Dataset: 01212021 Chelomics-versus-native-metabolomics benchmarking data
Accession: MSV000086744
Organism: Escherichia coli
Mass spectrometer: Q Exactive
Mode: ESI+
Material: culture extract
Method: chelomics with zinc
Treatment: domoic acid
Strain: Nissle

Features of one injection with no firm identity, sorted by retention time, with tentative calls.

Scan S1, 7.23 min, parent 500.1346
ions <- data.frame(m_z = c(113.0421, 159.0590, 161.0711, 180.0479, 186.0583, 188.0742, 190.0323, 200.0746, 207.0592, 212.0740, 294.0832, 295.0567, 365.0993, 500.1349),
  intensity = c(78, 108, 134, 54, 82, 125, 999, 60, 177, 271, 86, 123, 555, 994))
Likely formula C21H29N3O5S3 ([M+H]+, ion C21H30N3O5S3+). (p = 0.75).
Peak formulas, by exact mass: m/z 500.1349 C21H30N3O5S3+ precursor | m/z 365.0993 C17H21N2O3S2+ | m/z 295.0567 C13H15N2O2S2+ | m/z 294.0832 C11H20NO4S2+ | m/z 212.0740 C10H14NO2S+ | m/z 207.0592 C10H11N2OS+ | m/z 200.0746 C9H14NO2S+ | m/z 190.0323 C10H8NOS+ | m/z 188.0742 C8H14NO2S+ | m/z 186.0583 C8H12NO2S+ | m/z 180.0479 C9H10NOS+ | m/z 161.0711 C9H9N2O+ | m/z 159.0590 C6H11N2OS+ | m/z 113.0421 C6H9S+

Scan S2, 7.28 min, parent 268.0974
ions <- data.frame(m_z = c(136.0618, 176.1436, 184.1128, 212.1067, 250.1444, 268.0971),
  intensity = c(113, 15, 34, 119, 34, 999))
Tentative composition C16H14NO3+.

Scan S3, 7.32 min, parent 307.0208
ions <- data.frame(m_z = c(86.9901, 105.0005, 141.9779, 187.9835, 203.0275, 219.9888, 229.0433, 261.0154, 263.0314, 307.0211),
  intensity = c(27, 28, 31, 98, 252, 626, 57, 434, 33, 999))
[M+H]+ of C13H10N2O3S2; best candidate, uncertain: O=C(O)C1CSC(c2csc(-c3ccccc3O)n2)=N1. Class: Carboxylic acids and derivatives. (p = 0.55).
Chance of each structure for C13H10N2O3S2 [M+H]+: O=C(O)C1CSC(c2csc(-c3ccccc3O)n2)=N1: 55% | C=COc1ccc2nc(C3=NC(C(=O)O)CS3)sc2c1: 6% | O=C(O)C1CSC(C=Cc2nc3ccc(O)cc3s2)=N1: 3% | not listed: 36%
Peak formulas, by exact mass: m/z 307.0211 C13H11N2O3S2+ precursor | m/z 263.0314 C12H11N2OS2+ (loss of CO2) | m/z 261.0154 C12H9N2OS2+ (loss of CH2O2) | m/z 229.0433 C12H9N2OS+ (loss of CH2O2S) | m/z 219.9888 C10H6NOS2+ (loss of C3H5NO2) | m/z 203.0275 C10H7N2OS+ | m/z 187.9835 C6H6NO2S2+ | m/z 141.9779 C5H4NS2+ | m/z 105.0005 C3H5O2S+ | m/z 86.9901 C3H3OS+

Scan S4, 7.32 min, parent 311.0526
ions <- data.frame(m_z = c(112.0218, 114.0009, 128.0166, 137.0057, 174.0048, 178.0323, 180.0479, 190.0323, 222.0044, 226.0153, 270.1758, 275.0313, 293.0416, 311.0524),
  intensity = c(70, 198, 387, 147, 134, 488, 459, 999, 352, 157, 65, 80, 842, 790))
[M+H]+ of C13H14N2O3S2; best candidate, uncertain: O=C(O)C1CSC(C2CSC(c3ccccc3O)=N2)N1. (p = 0.69).
Chance of each structure for C13H14N2O3S2 [M+H]+: O=C(O)C1CSC(C2CSC(c3ccccc3O)=N2)N1: 69% | not listed: 31%
Peak formulas, by exact mass: m/z 311.0524 C13H15N2O3S2+ precursor | m/z 293.0416 C13H13N2O2S2+ (loss of H2O) | m/z 275.0313 C13H11N2OS2+ (loss of 2 H2O) | m/z 222.0044 C10H8NOS2+ (loss of C3H7NO2) | m/z 190.0323 C10H8NOS+ | m/z 180.0479 C9H10NOS+ | m/z 178.0323 C9H8NOS+ | m/z 174.0048 C6H8NOS2+ | m/z 137.0057 C7H5OS+ | m/z 128.0166 C5H6NOS+ | m/z 114.0009 C4H4NOS+ | m/z 112.0218 C5H6NS+

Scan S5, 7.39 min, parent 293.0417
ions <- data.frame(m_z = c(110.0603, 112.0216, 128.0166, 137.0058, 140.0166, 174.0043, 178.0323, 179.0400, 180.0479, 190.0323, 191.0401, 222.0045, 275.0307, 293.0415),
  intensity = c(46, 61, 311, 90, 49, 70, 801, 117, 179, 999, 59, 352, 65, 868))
Likely formula C13H12N2O2S2 ([M+H]+, ion C13H13N2O2S2+). (p = 0.86).
Chance of each structure for C13H12N2O2S2 [M+H]+: O=CC1=CSC(C2CSC(c3ccccc3O)=N2)N1 (in silico): 15% | not listed: 85%
Peak formulas, by exact mass: m/z 293.0415 C13H13N2O2S2+ precursor | m/z 275.0307 C13H11N2OS2+ (loss of H2O) | m/z 222.0045 C10H8NOS2+ (loss of C3H5NO) | m/z 190.0323 C10H8NOS+ | m/z 180.0479 C9H10NOS+ | m/z 179.0400 C9H9NOS+• | m/z 178.0323 C9H8NOS+ | m/z 174.0043 C6H8NOS2+ | m/z 140.0166 C6H6NOS+ | m/z 137.0058 C7H5OS+ | m/z 128.0166 C5H6NOS+ | m/z 112.0216 C5H6NS+ | m/z 110.0603 C6H8NO+

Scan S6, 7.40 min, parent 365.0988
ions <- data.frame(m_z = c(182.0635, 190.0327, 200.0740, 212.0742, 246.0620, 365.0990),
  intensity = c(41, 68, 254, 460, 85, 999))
Tentative composition C17H21N2O3S2+. (p = 0.80).
Peak formulas, by exact mass: m/z 365.0990 C17H21N2O3S2+ precursor | m/z 246.0620 C10H16NO2S2+ | m/z 212.0742 C10H14NO2S+ | m/z 200.0740 C9H14NO2S+ | m/z 190.0327 C10H8NOS+ | m/z 182.0635 C9H12NOS+

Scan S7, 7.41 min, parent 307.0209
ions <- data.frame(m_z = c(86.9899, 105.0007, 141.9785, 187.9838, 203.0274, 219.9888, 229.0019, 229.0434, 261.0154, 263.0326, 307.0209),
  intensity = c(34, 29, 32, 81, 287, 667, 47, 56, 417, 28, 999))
[M+H]+ of C13H10N2O3S2; best candidate, uncertain: O=C(O)C1CSC(c2csc(-c3ccccc3O)n2)=N1. Class: Carboxylic acids and derivatives. (p = 0.54).
Chance of each structure for C13H10N2O3S2 [M+H]+: O=C(O)C1CSC(c2csc(-c3ccccc3O)n2)=N1: 54% | C=COc1ccc2nc(C3=NC(C(=O)O)CS3)sc2c1: 6% | O=C(O)C1CSC(C=Cc2nc3ccc(O)cc3s2)=N1: 3% | not listed: 37%
Peak formulas, by exact mass: m/z 307.0209 C13H11N2O3S2+ precursor | m/z 261.0154 C12H9N2OS2+ (loss of CH2O2) | m/z 229.0434 C12H9N2OS+ (loss of CH2O2S) | m/z 219.9888 C10H6NOS2+ (loss of C3H5NO2) | m/z 203.0274 C10H7N2OS+ | m/z 187.9838 C6H6NO2S2+ | m/z 141.9785 C5H4NS2+ | m/z 105.0007 C3H5O2S+ | m/z 86.9899 C3H3OS+

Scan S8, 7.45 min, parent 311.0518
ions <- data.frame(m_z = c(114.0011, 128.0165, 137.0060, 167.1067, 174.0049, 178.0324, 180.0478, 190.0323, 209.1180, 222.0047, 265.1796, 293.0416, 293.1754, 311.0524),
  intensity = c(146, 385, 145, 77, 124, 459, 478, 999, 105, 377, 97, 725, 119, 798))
[M+H]+ of C13H14N2O3S2; best candidate, uncertain: O=C(O)C1CSC(C2CSC(c3ccccc3O)=N2)N1. (p = 0.68).
Chance of each structure for C13H14N2O3S2 [M+H]+: O=C(O)C1CSC(C2CSC(c3ccccc3O)=N2)N1: 68% | not listed: 32%
Peak formulas, by exact mass: m/z 311.0524 C13H15N2O3S2+ precursor | m/z 293.0416 C13H13N2O2S2+ (loss of H2O) | m/z 222.0047 C10H8NOS2+ (loss of C3H7NO2) | m/z 190.0323 C10H8NOS+ | m/z 180.0478 C9H10NOS+ | m/z 178.0324 C9H8NOS+ | m/z 174.0049 C6H8NOS2+ | m/z 137.0060 C7H5OS+ | m/z 128.0165 C5H6NOS+ | m/z 114.0011 C4H4NOS+

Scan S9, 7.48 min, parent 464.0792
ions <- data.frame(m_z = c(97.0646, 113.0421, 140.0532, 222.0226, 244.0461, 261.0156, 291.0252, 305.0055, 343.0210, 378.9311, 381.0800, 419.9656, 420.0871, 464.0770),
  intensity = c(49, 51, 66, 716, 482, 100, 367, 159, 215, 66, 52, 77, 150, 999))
Tentative composition C20H22N3O4S3+. A better scan would help confirm this. (p = 0.77).
Peak formulas, by exact mass: m/z 464.0770 C20H22N3O4S3+ precursor | m/z 420.0871 C19H22N3O2S3+ (loss of CO2) | m/z 343.0210 C16H11N2O3S2+ | m/z 305.0055 C13H9N2O3S2+ | m/z 291.0252 C13H11N2O2S2+ | m/z 261.0156 C12H9N2OS2+ | m/z 244.0461 C10H14NO2S2+ | m/z 222.0226 C10H8NO3S+ | m/z 140.0532 C7H10NS+ | m/z 113.0421 C6H9S+ | m/z 97.0646 C6H9O+

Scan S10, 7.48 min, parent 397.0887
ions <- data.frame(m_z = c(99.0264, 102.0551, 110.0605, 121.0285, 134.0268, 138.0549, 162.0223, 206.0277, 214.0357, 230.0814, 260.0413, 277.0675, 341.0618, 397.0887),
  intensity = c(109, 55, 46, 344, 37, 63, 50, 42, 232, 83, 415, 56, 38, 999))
Tentative formulas, best first: C17H21N2O5S2+ (100% of fragment height). Top candidate: [M+H]+ of C17H20N2O5S2. Assuming C17H21N2O5S2+: fragments: 341.0618 C14H17N2O4S2+, 277.0675 C10H17N2O3S2+, 260.0413 C10H14NO3S2+, 230.0814 C13H12NO3+, 214.0357 C9H12NOS2+, 206.0277 C10H8NO2S+, 162.0223 C5H8NO3S+, 138.0549 C7H8NO2+, 134.0268 C4H8NO2S+, 121.0285 C7H5O2+, 110.0605 C6H8NO+, 102.0551 C4H8NO2+, 99.0264 C5H7S+. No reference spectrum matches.

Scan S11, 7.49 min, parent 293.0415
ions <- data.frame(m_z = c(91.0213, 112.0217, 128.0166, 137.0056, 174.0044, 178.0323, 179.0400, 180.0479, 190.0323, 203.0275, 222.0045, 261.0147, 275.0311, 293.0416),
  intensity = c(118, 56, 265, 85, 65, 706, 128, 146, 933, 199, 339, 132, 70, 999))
Likely formula C13H12N2O2S2 ([M+H]+, ion C13H13N2O2S2+). (p = 0.86).
Chance of each structure for C13H12N2O2S2 [M+H]+: O=CC1=CSC(C2CSC(c3ccccc3O)=N2)N1 (in silico): 15% | not listed: 85%
Peak formulas, by exact mass: m/z 293.0416 C13H13N2O2S2+ precursor | m/z 275.0311 C13H11N2OS2+ (loss of H2O) | m/z 261.0147 C12H9N2OS2+ (loss of CH4O) | m/z 222.0045 C10H8NOS2+ (loss of C3H5NO) | m/z 203.0275 C10H7N2OS+ (loss of C3H6OS) | m/z 190.0323 C10H8NOS+ | m/z 180.0479 C9H10NOS+ | m/z 179.0400 C9H9NOS+• | m/z 178.0323 C9H8NOS+ | m/z 174.0044 C6H8NOS2+ | m/z 137.0056 C7H5OS+ | m/z 128.0166 C5H6NOS+ | m/z 112.0217 C5H6NS+ | m/z 91.0213 C3H7OS+

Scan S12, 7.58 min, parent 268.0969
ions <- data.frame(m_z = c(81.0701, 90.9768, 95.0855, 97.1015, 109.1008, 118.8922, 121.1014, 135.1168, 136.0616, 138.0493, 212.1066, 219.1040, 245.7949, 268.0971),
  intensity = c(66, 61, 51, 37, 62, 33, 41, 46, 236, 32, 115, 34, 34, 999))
Ion formula C16H14NO3+; adduct and structure open. A better scan would help confirm this.

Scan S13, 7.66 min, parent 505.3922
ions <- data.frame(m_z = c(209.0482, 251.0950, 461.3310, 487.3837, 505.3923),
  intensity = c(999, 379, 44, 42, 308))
Tentative formulas, best first: C28H57O5S+ (72% of fragment height); C30H54N2O2P+ (72% of fragment height). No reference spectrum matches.

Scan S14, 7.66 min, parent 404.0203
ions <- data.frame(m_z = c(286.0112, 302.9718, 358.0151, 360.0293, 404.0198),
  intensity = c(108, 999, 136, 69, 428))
Likely formula C17H13N3O3S3 ([M+H]+, ion C17H14N3O3S3+). (p = 0.76).
Chance of each structure for C17H13N3O3S3 [M+H]+: CC1(C(=O)O)CSC(c2csc(-c3csc(-c4ccccc4O)n3)n2)=N1 (in silico): 15% | not listed: 85%
Peak formulas, by exact mass: m/z 404.0198 C17H14N3O3S3+ precursor | m/z 360.0293 C16H14N3OS3+ (loss of CO2) | m/z 358.0151 C16H12N3OS3+ (loss of CH2O2) | m/z 302.9718 C13H7N2OS3+ | m/z 286.0112 C13H8N3OS2+

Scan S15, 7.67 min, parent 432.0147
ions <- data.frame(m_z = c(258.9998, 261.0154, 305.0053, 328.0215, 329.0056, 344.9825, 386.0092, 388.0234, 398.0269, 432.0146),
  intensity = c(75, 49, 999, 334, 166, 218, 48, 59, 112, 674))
Precursor loses H2S to 398.0269. Tentative formulas, best first: C17H10N3O9S+ (98% of fragment height). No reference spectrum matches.

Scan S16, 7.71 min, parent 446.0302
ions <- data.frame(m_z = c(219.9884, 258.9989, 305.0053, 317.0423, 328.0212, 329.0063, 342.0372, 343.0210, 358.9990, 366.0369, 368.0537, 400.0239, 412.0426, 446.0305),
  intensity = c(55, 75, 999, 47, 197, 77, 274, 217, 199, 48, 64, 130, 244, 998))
Tentative composition C19H16N3O4S3+. (p = 0.71).
Peak formulas, by exact mass: m/z 446.0305 C19H16N3O4S3+ precursor | m/z 412.0426 C19H14N3O4S2+ (loss of H2S) | m/z 400.0239 C18H14N3O2S3+ (loss of CH2O2) | m/z 368.0537 C18H14N3O2S2+ (loss of CH2O2S) | m/z 366.0369 C18H12N3O2S2+ (loss of CH4O2S) | m/z 358.9990 C16H11N2O2S3+ (loss of C3H5NO2) | m/z 343.0210 C16H11N2O3S2+ | m/z 342.0372 C16H12N3O2S2+ | m/z 329.0063 C15H9N2O3S2+ | m/z 328.0212 C15H10N3O2S2+ | m/z 317.0423 C15H13N2O2S2+ | m/z 305.0053 C13H9N2O3S2+ | m/z 258.9989 C12H7N2OS2+ | m/z 219.9884 C10H6NOS2+

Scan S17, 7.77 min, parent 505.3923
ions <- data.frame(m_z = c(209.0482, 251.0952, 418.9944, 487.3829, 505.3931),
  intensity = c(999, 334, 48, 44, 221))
Tentative formulas, best first: C28H57O5S+ (68% of fragment height); C31H54ClN2O+ (60% of fragment height). Top candidate: [M+H]+ of C28H56O5S. Assuming C28H57O5S+: peaks explained: 487.3829 C28H55O4S+, 251.0952 C10H19O5S+, 209.0482 C7H13O5S+. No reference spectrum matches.

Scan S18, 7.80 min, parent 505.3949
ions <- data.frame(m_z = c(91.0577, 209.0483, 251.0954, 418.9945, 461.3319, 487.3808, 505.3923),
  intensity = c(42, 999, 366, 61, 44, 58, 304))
Tentative formulas, best first: C28H57O5S+ (73% of fragment height). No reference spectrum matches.

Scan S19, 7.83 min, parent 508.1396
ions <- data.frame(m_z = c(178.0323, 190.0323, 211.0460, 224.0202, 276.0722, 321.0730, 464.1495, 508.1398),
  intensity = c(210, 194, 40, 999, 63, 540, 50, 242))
Likely formula C23H29N3O4S3 ([M+H]+, ion C23H30N3O4S3+). Class: Carboxylic acids and derivatives. (p = 0.86).
Peak formulas, by exact mass: m/z 508.1398 C23H30N3O4S3+ precursor | m/z 464.1495 C22H30N3O2S3+ (loss of CO2) | m/z 321.0730 C15H17N2O2S2+ | m/z 276.0722 C11H18NO3S2+ | m/z 224.0202 C10H10NOS2+ | m/z 211.0460 C7H15O3S2+ | m/z 190.0323 C10H8NOS+ | m/z 178.0323 C9H8NOS+

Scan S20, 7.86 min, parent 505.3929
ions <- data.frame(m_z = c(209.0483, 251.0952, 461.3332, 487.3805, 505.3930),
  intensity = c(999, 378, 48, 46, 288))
Tentative formulas, best first: C28H57O5S+ (70% of fragment height). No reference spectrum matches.

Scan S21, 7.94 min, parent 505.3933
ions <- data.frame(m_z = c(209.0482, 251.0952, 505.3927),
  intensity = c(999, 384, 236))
Tentative formulas, best first: C28H57O5S+ (71% of fragment height). Top candidate: [M+H]+ of C28H56O5S. Assuming C28H57O5S+: assigned ions: 251.0952 C10H19O5S+, 209.0482 C7H13O5S+. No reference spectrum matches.

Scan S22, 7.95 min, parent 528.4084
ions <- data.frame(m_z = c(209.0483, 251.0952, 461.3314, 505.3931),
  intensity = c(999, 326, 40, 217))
Tentative formulas, best first: C30H58NO4S+ (77% of fragment height). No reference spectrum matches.

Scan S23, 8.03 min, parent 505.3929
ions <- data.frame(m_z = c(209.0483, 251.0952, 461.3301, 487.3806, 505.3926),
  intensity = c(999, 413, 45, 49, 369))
Tentative formulas, best first: C28H57O5S+ (80% of fragment height). Top candidate: [M+H]+ of C28H56O5S. Assuming C28H57O5S+: fragments: 487.3806 C28H55O4S+, 461.3301 C25H49O5S+, 251.0952 C10H19O5S+, 209.0483 C7H13O5S+. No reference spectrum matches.

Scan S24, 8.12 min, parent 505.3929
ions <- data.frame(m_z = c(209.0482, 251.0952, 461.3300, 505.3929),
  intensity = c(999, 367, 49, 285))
Tentative formulas, best first: C28H57O5S+ (85% of fragment height). Top candidate: [M+H]+ of C28H56O5S. Assuming C28H57O5S+: fragment formulas: 461.3300 C25H49O5S+, 251.0952 C10H19O5S+, 209.0482 C7H13O5S+. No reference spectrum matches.

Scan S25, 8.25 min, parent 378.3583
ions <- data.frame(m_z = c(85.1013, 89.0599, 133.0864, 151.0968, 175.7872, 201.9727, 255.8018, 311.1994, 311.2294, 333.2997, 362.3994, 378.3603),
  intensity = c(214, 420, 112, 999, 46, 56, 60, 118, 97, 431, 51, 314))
Tentatively 2-[2-(2-pentadecoxyethoxy)ethoxy]ethanol, CCCCCCCCCCCCCCCOCCOCCOCCO or a related isomer (C21H44O4, [M+NH4]+). Class: Organooxygen compounds. (p = 0.60).
Chance of each structure for C21H44O4 [M+NH4]+: 2-[2-(2-pentadecoxyethoxy)ethoxy]ethanol, CCCCCCCCCCCCCCCOCCOCCOCCO: 60% | not listed: 40%
Peak formulas, by exact mass: m/z 378.3603 C21H48NO4+ precursor | m/z 333.2997 C19H41O4+ (loss of C2H7N) | m/z 151.0968 C6H15O4+ | m/z 85.1013 C6H13+

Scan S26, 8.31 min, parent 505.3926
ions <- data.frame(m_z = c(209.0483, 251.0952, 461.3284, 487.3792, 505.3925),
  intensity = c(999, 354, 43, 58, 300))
Tentative formulas, best first: C28H57O5S+ (77% of fragment height); C30H54N2O2P+ (71% of fragment height). Top candidate: [M+H]+ of C28H56O5S. Assuming C28H57O5S+: peaks explained: 461.3284 C25H49O5S+, 251.0952 C10H19O5S+, 209.0483 C7H13O5S+. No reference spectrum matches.

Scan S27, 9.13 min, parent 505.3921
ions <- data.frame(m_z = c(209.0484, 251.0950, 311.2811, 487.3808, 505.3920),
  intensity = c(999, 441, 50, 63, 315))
Tentative formulas, best first: C30H54N2O2P+ (68% of fragment height); C28H57O5S+ (61% of fragment height). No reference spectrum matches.

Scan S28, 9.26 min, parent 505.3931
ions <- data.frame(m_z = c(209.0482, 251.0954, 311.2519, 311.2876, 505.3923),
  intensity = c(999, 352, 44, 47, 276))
Tentative formulas, best first: C30H54N2O2P+ (83% of fragment height). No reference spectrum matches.

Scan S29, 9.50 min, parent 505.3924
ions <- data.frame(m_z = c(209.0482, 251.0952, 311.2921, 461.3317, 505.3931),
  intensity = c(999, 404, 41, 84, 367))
Tentative formulas, best first: C28H57O5S+ (76% of fragment height); C30H54N2O2P+ (76% of fragment height). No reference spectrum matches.
